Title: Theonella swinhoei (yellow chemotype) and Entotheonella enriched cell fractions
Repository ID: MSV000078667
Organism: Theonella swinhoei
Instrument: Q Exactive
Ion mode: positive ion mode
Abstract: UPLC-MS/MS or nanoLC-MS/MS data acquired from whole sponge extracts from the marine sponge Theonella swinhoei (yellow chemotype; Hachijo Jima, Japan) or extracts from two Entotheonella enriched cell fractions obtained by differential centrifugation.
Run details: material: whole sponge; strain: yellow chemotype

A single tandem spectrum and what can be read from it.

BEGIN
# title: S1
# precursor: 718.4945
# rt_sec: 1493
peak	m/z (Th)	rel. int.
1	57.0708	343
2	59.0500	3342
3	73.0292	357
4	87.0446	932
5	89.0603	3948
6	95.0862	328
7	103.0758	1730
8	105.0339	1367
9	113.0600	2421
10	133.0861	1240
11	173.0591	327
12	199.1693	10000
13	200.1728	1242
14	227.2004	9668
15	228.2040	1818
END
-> By mass alone: 113.0600 C6H9O2+, 103.0758 C5H11O2+, 89.0603 C4H9O2+, 87.0446 C4H7O2+, 59.0500 C3H7O+.
